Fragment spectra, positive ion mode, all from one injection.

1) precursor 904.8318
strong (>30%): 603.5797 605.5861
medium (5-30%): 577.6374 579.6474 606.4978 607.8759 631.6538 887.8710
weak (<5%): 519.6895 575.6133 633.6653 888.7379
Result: Tentative composition C57H110NO6+. This scan alone may not settle the call. Elutes at 29.2 min.

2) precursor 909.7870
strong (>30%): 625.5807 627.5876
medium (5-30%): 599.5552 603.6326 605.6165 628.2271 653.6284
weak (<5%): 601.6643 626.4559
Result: Ion formula C57H106NaO6+; adduct and structure open. This scan alone may not settle the call. Elutes at 29.1 min.

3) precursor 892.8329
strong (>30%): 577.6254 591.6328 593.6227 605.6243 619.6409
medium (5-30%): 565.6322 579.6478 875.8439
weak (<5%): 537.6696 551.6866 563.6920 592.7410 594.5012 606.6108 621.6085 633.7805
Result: Assigned ions: 619.6409 C42H83O2+, 605.6243 C41H81O2+, 593.6227 C40H81O2+. Tentative composition C56H110NO6+. (p = 0.79). Elutes at 29.3 min.

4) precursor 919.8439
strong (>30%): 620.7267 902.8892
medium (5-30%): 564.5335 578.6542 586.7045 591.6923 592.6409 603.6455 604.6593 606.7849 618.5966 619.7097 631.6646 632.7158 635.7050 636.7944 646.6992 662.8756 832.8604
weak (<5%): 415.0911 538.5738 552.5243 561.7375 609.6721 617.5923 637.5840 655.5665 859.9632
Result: Tentative composition C57H111N2O6+. This ion alone may not settle the call. Elutes at 29.2 min.

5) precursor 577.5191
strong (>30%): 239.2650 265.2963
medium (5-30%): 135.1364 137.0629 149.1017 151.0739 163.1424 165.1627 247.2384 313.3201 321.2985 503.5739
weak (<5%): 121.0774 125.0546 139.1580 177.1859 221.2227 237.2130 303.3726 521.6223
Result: Ion formula C37H69O4+; adduct and structure open. This scan alone may not settle the call. Much of the strong signal is not assigned to this ion. Elutes at 29.1 min.

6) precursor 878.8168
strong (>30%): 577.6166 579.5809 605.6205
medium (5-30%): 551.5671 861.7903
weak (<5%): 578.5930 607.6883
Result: Neutral losses: NH3 to 861.7903. Ion formula C55H108NO6+; adduct and structure open. This scan alone may not settle the call. Elutes at 29.1 min.

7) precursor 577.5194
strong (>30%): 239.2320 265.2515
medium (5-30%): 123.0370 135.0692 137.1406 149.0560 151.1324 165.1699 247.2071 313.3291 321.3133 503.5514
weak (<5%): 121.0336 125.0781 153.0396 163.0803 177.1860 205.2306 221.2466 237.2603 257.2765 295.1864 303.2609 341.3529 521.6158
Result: Tentative composition C37H69O4+. Elutes at 29.2 min.

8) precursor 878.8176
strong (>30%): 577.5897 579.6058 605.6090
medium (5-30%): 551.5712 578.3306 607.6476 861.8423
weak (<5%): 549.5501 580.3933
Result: Ion formula C55H108NO6+; adduct and structure open. This scan alone may not settle the call. Elutes at 29.3 min.

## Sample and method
Species: Homo sapiens
Instrument: LTQ Orbitrap Velos
Sample: method: positive ion mode lipidomics, LC-MS/MS; material: cultured cells (lipid extract); strain: HEK293T cell line; genotype: ZIKV NS4B expression
Project: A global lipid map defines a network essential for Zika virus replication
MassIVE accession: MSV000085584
